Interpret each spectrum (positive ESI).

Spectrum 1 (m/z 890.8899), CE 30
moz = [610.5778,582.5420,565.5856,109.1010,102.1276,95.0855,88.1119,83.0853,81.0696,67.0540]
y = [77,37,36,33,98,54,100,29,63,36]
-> Small ions: 109.1010 C8H13+, 102.1276 C6H16N+, 95.0855 C7H11+, 88.1119 C5H14N+, 83.0853 C6H11+, 81.0696 C6H9+, 67.0540 C5H7+. The spectrum may be mixed. RT 1556 s.

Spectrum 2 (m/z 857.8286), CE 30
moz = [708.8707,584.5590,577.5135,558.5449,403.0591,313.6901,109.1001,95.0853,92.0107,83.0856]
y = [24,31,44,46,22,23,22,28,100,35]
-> Small ions: 95.0853 C7H11+, 83.0856 C6H11+. RT 1689 s.

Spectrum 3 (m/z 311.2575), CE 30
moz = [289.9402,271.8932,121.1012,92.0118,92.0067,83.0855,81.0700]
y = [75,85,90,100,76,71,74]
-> Tentative composition C19H35O3+. Much of the strong signal is not assigned to this ion. RT 1493 s.

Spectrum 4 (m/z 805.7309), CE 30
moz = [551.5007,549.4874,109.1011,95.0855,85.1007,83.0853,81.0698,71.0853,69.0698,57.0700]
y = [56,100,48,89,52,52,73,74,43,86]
annotation = ["C35H67O4+","C35H65O4+","C8H13+","C7H11+","C6H13+","C6H11+","C6H9+","C5H11+","C5H9+","C4H9+"]
-> Tentative composition C51H97O6+. The spectrum may be mixed. RT 1529 s.

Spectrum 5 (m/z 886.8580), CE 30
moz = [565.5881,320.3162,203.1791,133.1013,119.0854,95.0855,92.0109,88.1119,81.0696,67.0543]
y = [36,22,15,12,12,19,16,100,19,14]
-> Small ions: 133.1013 C10H13+, 119.0854 C9H11+, 95.0855 C7H11+, 88.1119 C5H14N+, 81.0696 C6H9+, 67.0543 C5H7+. RT 1502 s.

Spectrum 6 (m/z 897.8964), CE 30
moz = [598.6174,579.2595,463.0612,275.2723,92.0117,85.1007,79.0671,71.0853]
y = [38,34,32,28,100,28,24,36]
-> Small ions: 85.1007 C6H13+, 71.0853 C5H11+. RT 1681 s.

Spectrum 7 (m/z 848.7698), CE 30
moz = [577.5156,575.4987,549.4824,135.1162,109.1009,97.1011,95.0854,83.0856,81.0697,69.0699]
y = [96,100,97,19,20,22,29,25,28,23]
annotation = ["C37H69O4+","","","C10H15+","C8H13+","C7H13+","C7H11+","C6H11+","C6H9+","C5H9+"]
-> The ion is C53H102NO6+. Class: Glycerolipids. (p = 1.00). RT 1663 s.

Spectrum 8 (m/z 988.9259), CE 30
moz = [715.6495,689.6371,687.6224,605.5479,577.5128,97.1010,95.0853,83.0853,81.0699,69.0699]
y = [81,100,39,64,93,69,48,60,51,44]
annotation = ["","","","C39H73O4+","","C7H13+","C7H11+","C6H11+","C6H9+","C5H9+"]
-> The ion is C63H122NO6+. Class: Glycerolipids. (p = 1.00). RT 1753 s.

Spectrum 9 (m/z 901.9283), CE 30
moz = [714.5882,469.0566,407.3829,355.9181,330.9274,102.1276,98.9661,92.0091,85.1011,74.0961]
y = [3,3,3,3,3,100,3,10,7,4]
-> Small ions: 102.1276 C6H16N+, 85.1011 C6H13+. RT 1643 s.

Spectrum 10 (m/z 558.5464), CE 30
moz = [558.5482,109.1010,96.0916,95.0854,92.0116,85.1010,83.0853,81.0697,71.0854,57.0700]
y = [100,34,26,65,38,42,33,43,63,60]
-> Small ions: 109.1010 C8H13+, 95.0854 C7H11+, 85.1010 C6H13+, 83.0853 C6H11+, 81.0697 C6H9+, 71.0854 C5H11+, 57.0700 C4H9+. Formula candidates: C34H72NO4+ 0.22. RT 1612 s.

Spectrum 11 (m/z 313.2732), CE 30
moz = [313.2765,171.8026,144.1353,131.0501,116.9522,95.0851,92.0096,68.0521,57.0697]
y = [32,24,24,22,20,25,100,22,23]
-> Small ions: 95.0851 C7H11+, 57.0697 C4H9+. RT 1581 s.

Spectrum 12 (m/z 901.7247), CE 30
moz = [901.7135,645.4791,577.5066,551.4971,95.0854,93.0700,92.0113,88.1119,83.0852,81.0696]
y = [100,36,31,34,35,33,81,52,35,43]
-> The ion is C57H98NaO6+. This ion alone may not settle the call. RT 1510 s.

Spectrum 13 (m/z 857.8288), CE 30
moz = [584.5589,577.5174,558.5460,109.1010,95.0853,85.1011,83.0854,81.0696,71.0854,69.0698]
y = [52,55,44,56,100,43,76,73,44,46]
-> Small ions: 109.1010 C8H13+, 95.0853 C7H11+, 85.1011 C6H13+, 83.0854 C6H11+, 81.0696 C6H9+, 71.0854 C5H11+, 69.0698 C5H9+. RT 1726 s.

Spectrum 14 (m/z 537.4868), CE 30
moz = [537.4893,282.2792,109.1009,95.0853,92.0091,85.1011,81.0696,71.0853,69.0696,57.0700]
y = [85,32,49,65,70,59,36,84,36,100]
annotation = ["C34H65O4+ precursor","","C8H13+","C7H11+","","C6H13+","C6H9+","C5H11+","C5H9+","C4H9+"]
-> Tentative composition C34H65O4+. RT 1543 s.

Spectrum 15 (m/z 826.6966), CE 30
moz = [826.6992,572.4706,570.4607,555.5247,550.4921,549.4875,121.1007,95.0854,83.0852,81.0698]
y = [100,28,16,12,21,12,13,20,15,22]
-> The ion is C51H94NaO6+. Class: Glycerolipids. The selected precursor is its M+1 isotope peak. (p = 0.95). RT 1484 s.

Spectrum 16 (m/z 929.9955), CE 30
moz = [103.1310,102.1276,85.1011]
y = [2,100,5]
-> Small ions: 102.1276 C6H16N+, 85.1011 C6H13+. RT 1541 s.

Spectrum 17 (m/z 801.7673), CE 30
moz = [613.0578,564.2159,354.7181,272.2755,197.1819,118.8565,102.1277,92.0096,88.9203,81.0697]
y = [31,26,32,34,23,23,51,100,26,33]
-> Tentative composition C53H101O4+. This ion alone may not settle the call. Much of the strong signal is not assigned to this ion. RT 1665 s.

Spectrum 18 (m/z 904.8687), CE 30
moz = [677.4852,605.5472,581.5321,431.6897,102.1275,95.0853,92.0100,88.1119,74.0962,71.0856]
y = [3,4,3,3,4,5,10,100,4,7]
annotation = ["","","","","","C7H11+","","","","C5H11+"]
-> Tentative composition C58H114NO5+. (p = 0.51). RT 1599 s.

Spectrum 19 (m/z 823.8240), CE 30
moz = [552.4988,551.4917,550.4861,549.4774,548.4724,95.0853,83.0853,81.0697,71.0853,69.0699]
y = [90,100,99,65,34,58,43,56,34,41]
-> Small ions: 95.0853 C7H11+, 83.0853 C6H11+, 81.0697 C6H9+, 71.0853 C5H11+, 69.0699 C5H9+. The spectrum may be mixed. RT 1489 s.

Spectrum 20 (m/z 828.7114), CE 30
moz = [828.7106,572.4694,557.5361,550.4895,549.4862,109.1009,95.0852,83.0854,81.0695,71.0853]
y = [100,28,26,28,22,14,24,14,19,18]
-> The ion is C51H96NaO6+. Class: Glycerolipids. The selected precursor is its M+1 isotope peak. (p = 0.93). RT 1529 s.

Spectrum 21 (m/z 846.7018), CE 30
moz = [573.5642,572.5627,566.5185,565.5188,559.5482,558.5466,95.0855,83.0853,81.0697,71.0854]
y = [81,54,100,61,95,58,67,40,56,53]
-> Small ions: 95.0855 C7H11+, 83.0853 C6H11+, 81.0697 C6H9+, 71.0854 C5H11+. The spectrum may be mixed. RT 1581 s.

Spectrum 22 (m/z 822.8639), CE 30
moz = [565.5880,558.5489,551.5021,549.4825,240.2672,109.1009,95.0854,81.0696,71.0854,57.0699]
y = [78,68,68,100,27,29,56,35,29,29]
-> Small ions: 109.1009 C8H13+, 95.0854 C7H11+, 81.0696 C6H9+, 71.0854 C5H11+, 57.0699 C4H9+. The spectrum may be mixed. RT 1607 s.

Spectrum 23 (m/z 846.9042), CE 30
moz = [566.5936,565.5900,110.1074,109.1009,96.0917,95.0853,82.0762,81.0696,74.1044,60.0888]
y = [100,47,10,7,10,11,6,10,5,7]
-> Small ions: 109.1009 C8H13+, 95.0853 C7H11+, 81.0696 C6H9+. RT 1539 s.

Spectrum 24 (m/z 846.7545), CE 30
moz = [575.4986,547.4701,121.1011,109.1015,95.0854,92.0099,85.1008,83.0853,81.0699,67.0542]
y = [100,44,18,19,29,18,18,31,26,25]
annotation = ["","C35H63O4+","C9H13+","C8H13+","C7H11+","","C6H13+","C6H11+","C6H9+","C5H7+"]
-> The ion is C53H100NO6+. Class: Glycerolipids. (p = 1.00). RT 1662 s.

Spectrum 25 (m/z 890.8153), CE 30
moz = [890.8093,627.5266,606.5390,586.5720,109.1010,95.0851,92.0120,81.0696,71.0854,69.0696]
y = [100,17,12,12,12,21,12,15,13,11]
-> Small ions: 109.1010 C8H13+, 95.0851 C7H11+, 81.0696 C6H9+, 71.0854 C5H11+, 69.0696 C5H9+. RT 1610 s.

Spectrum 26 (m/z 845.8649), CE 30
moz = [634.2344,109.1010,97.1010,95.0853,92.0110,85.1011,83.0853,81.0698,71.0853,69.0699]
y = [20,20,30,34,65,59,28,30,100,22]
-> Small ions: 109.1010 C8H13+, 97.1010 C7H13+, 95.0853 C7H11+, 85.1011 C6H13+, 83.0853 C6H11+, 81.0698 C6H9+, 71.0853 C5H11+, 69.0699 C5H9+. RT 1647 s.

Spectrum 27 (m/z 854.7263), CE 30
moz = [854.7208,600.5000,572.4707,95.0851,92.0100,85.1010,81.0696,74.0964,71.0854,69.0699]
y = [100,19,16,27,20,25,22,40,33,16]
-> The ion is C53H98NaO6+. Class: Glycerolipids. The selected precursor is its M+1 isotope peak. (p = 0.92). RT 1531 s.

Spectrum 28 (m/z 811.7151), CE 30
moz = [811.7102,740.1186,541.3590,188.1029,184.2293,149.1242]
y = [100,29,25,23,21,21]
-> The ion is C51H96NaO5+. This ion alone may not settle the call. RT 1587 s.

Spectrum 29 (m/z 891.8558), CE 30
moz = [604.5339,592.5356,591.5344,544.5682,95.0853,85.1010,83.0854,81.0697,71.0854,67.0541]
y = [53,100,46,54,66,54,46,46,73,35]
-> Small ions: 95.0853 C7H11+, 85.1010 C6H13+, 83.0854 C6H11+, 81.0697 C6H9+, 71.0854 C5H11+, 67.0541 C5H7+. RT 1579 s.

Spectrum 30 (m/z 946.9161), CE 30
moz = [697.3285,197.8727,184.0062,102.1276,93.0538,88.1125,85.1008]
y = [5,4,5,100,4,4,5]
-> Small ions: 102.1276 C6H16N+, 85.1008 C6H13+. RT 1644 s.

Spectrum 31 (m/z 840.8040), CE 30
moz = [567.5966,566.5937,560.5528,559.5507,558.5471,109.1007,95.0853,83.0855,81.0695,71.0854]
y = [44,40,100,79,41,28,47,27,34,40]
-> Small ions: 109.1007 C8H13+, 95.0853 C7H11+, 83.0855 C6H11+, 81.0695 C6H9+, 71.0854 C5H11+. The spectrum may be mixed. RT 1561 s.

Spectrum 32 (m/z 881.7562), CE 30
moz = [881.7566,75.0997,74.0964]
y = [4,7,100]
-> The ion is C55H102NaO6+. A better scan would help confirm this. Much of the strong signal is not assigned to this ion. The spectrum may be mixed. RT 1577 s.

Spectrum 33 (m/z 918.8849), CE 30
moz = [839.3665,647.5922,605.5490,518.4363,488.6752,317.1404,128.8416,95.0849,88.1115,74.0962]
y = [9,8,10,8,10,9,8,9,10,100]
annotation = ["","","C39H73O4+","","","","","C7H11+","",""]
-> Tentative composition C59H116NO5+. (p = 0.63). RT 1646 s.

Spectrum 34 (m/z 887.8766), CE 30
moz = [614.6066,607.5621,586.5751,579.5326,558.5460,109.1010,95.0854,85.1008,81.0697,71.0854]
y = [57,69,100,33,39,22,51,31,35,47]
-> Small ions: 109.1010 C8H13+, 95.0854 C7H11+, 85.1008 C6H13+, 81.0697 C6H9+, 71.0854 C5H11+. RT 1665 s.

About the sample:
Source: Mus musculus
MS platform: Thermo Q Exactive Orbitrap
Preparation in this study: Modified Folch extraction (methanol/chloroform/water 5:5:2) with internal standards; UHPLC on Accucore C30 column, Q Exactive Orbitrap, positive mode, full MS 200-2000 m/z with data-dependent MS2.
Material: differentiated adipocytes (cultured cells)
Time: 96 h
Strain: 3T3-L1
Genotype: Bckdha knockout
Cobalamin: 500 nM
Treatment: iso-FA 16:0[D7] tracer
Dose: 100 uM
Data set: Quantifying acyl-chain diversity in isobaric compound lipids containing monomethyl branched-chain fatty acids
